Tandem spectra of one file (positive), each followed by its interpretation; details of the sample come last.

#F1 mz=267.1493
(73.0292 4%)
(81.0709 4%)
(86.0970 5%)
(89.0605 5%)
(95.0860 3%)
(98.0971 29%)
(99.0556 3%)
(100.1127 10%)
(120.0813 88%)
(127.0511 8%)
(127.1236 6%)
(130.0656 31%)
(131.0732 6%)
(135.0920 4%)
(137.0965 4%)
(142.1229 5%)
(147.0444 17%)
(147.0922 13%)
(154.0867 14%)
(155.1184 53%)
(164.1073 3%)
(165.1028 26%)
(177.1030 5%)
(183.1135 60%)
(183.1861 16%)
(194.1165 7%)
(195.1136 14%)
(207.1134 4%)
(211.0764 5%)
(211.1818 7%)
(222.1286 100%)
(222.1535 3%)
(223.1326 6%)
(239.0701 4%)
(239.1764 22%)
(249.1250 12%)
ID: Losses from the precursor: CH3NO to 222.1286. By mass alone: 165.1028 C9H13N2O+, 147.0922 C9H11N2+, 130.0656 C9H8N+, 127.1236 C7H15N2+, 120.0813 C8H10N+, 100.1127 C6H14N+, 98.0971 C6H12N+, 86.0970 C5H12N+. Often a marker: 130.0656 (indole methylene), 120.0813 (phenylalanine immonium); isomers are possible. No confident formula. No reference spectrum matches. Retention 626 s.

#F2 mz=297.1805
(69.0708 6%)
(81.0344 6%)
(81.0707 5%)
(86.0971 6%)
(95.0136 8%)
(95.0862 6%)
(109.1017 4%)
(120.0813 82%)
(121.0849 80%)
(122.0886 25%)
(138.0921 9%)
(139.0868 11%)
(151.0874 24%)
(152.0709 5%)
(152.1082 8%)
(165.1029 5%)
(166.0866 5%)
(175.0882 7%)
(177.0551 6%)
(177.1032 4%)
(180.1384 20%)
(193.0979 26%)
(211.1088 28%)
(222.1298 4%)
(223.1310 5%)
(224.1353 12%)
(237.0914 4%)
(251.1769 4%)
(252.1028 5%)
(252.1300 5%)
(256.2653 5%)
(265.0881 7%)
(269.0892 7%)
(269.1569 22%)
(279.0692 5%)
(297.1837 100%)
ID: Likely formula C15H24N2O4 ([M+H]+, ion C15H25N2O4+). This scan alone may not settle the call. Retention 627 s.
Peaks: 297.1837 precursor | 251.1769 C14H23N2O2+ (loss of CH2O2) | 211.1088 C10H15N2O3+ (loss of C5H10O) | 193.0979 C10H13N2O2+ | 180.1384 C11H18NO+ | 177.1032 C10H13N2O+ | 166.0866 C9H12NO2+ | 165.1029 C9H13N2O+ | 152.1082 C9H14NO+ | 152.0709 C8H10NO2+ | 151.0874 C8H11N2O+ | 139.0868 C7H11N2O+ | 138.0921 C8H12NO+ | 120.0813 C8H10N+ | 109.1017 C8H13+ | 95.0862 C7H11+ | 95.0136 C5H3O2+ | 86.0971 C5H12N+ | 81.0707 C6H9+ | 81.0344 C5H5O+ | 69.0708 C5H9+

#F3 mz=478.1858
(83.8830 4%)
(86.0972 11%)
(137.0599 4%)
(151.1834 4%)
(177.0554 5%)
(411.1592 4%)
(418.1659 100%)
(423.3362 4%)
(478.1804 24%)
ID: Losses from the precursor: C2H4O2 to 418.1659. Candidate ion formulas, none certain: C27H28NO7+, score 0.80. The first would be C27H27NO7 as [M+H]+. Under C27H28NO7+: assigned ions: 418.1659 C25H24NO5+, 177.0554 C10H9O3+, 137.0599 C8H9O2+, 86.0972 C5H12N+. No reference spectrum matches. Retention 627 s.

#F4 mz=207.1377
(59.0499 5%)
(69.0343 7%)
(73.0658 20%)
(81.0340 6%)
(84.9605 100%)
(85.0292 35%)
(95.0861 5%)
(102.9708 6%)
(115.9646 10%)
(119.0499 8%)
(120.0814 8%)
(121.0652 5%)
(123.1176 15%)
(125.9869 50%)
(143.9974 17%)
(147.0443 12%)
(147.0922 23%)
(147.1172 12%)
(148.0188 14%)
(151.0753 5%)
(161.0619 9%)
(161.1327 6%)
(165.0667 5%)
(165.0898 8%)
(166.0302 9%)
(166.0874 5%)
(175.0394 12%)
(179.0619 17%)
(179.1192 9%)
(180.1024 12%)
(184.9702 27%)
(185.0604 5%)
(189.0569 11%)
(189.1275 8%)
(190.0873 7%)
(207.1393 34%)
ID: Best ion formula, uncertain: C13H19O2+. Some main peaks are unassigned, so the spectrum may be mixed. Retention 627 s.

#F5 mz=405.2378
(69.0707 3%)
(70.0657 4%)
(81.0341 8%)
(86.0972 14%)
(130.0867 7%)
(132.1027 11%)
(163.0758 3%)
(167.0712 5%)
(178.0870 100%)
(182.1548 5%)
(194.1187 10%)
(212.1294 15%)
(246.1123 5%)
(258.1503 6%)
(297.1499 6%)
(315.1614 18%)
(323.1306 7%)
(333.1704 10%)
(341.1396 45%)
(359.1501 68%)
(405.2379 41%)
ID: By mass alone: 167.0712 C9H11O3+, 132.1027 C6H14NO2+, 130.0867 C6H12NO2+, 86.0972 C5H12N+, 81.0341 C5H5O+. No confident formula. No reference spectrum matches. Retention 627 s.

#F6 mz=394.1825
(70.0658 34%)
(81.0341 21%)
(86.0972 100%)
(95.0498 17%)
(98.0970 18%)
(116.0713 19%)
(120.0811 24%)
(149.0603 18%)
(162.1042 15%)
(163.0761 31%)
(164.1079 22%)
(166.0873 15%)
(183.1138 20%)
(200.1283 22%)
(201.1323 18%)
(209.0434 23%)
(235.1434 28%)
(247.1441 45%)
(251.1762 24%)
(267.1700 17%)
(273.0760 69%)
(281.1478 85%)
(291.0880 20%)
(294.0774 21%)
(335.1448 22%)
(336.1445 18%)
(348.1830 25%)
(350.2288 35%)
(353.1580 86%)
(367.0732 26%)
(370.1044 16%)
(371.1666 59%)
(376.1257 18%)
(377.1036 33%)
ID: By mass alone: 166.0873 C9H12NO2+, 164.1079 C10H14NO+, 120.0811 C8H10N+, 116.0713 C5H10NO2+, 98.0970 C6H12N+, 95.0498 C6H7O+, 86.0972 C5H12N+, 81.0341 C5H5O+, 70.0658 C4H8N+. Often a marker: 120.0811 (phenylalanine immonium), 86.0972 (leucine or isoleucine immonium), 70.0658 (proline immonium); isomers are possible. No confident formula. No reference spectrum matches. Retention 627 s.

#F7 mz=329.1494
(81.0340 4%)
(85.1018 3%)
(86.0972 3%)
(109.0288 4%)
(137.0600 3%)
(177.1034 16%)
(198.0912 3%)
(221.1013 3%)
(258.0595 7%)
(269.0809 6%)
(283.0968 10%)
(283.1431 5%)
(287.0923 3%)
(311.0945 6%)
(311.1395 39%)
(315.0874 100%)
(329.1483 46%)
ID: Best ion formula, uncertain: C18H21N2O4+. This ion alone may not settle the call. Retention 627 s.

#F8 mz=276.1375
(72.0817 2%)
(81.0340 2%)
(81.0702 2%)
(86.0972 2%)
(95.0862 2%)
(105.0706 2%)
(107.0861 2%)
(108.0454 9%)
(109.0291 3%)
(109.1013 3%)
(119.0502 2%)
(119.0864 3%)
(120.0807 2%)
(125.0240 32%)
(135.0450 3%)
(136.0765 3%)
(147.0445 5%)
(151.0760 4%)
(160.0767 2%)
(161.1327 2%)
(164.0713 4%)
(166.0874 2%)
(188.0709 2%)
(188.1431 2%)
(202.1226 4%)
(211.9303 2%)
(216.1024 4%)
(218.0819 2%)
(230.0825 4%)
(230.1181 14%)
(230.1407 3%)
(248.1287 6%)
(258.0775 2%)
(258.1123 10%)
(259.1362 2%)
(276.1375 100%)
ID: By mass alone: 161.1327 C12H17+, 136.0765 C8H10NO+, 119.0864 C9H11+, 109.1013 C8H13+, 108.0454 C6H6NO+, 107.0861 C8H11+, 105.0706 C8H9+, 95.0862 C7H11+, 86.0972 C5H12N+, 81.0702 C6H9+, 81.0340 C5H5O+, 72.0817 C4H10N+. No confident formula. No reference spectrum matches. Retention 628 s.

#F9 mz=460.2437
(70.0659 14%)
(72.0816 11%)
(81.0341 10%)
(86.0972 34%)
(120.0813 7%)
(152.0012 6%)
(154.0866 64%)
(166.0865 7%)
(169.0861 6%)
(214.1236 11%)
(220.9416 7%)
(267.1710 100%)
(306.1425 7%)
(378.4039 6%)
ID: Candidate ion formulas, none certain: C24H34N3O6+, score 0.66. The first would be C24H33N3O6 as [M+H]+. Under C24H34N3O6+: fragment formulas: 267.1710 C14H23N2O3+, 214.1236 C14H16NO+, 169.0861 C9H13O3+, 166.0865 C9H12NO2+, 154.0866 C8H12NO2+, 120.0813 C8H10N+, 86.0972 C5H12N+, 81.0341 C5H5O+, 72.0816 C4H10N+, 70.0659 C4H8N+. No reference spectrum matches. Retention 628 s.

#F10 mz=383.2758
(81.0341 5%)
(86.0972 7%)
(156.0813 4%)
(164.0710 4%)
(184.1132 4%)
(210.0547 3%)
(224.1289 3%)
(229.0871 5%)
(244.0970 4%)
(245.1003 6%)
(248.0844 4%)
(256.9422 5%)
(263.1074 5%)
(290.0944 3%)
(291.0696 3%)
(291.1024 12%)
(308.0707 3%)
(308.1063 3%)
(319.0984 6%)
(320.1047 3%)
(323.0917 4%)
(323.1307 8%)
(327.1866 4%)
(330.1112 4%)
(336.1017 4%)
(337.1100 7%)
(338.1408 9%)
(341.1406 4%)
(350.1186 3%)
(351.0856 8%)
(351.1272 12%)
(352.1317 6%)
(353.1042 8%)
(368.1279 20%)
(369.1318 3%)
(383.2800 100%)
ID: By mass alone: 156.0813 C11H10N+, 86.0972 C5H12N+, 81.0341 C5H5O+. Often a marker: 86.0972 (leucine or isoleucine immonium); isomers are possible. No confident formula. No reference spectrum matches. Retention 628 s.

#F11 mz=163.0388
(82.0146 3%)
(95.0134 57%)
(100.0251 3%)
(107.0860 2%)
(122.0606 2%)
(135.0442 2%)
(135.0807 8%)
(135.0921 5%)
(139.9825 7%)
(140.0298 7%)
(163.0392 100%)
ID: Likely formula C9H6O3 ([M+H]+, ion C9H7O3+). Retention 628 s.
Peaks: 163.0392 precursor | 95.0134 C5H3O2+ (loss of C4H4O)

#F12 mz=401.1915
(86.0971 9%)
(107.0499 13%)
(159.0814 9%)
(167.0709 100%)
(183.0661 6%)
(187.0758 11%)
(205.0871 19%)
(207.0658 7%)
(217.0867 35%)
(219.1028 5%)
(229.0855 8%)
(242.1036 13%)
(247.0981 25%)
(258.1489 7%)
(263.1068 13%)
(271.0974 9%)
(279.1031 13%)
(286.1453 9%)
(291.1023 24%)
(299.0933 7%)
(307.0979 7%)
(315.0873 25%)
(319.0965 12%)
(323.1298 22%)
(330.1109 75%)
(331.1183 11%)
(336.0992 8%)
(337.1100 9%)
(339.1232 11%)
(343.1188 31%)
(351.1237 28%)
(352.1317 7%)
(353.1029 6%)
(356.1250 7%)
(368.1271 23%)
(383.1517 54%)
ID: By mass alone: 107.0499 C7H7O+, 86.0971 C5H12N+. No confident formula. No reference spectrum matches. Retention 629 s.

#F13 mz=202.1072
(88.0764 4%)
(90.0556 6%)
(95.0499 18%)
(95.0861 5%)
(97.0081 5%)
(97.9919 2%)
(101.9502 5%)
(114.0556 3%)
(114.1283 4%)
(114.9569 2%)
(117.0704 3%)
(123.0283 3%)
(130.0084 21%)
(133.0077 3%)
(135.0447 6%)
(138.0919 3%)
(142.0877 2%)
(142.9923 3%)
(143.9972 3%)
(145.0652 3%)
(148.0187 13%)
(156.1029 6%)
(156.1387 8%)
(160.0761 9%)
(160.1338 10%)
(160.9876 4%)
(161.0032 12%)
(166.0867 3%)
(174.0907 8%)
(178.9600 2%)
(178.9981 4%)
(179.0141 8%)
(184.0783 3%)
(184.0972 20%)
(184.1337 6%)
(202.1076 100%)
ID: Best ion formula, uncertain: C9H16NO4+. Retention 629 s.

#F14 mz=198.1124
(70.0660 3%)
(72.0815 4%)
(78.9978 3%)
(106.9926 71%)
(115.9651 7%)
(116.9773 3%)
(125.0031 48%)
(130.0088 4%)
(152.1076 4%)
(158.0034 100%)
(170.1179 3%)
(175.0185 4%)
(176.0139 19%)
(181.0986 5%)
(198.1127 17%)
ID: Best ion formula, uncertain: C10H16NO3+. The call may need more than this one scan. Some main peaks are unassigned, so the spectrum may be mixed. Retention 629 s.

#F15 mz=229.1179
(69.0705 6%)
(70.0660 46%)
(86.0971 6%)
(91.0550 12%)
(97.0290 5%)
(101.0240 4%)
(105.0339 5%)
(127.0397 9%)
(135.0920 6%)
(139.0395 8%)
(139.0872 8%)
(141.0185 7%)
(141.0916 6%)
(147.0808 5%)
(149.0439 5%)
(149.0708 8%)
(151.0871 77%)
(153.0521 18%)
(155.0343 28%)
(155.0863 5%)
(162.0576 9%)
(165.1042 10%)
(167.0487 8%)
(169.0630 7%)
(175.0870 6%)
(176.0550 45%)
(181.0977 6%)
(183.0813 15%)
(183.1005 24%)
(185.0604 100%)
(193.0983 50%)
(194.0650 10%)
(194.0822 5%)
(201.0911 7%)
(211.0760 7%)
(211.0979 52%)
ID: The ion is C10H17N2O4+. This scan alone may not settle the call. Retention 629 s.

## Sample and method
Source given for the study: cereal vinegar sediment (food)
Acquired on: Q Exactive HF-X
Material: cereal vinegar sediment
Extract: 80% methanol
Method: positive mode, HSS T3, Q Exactive HF-X
Data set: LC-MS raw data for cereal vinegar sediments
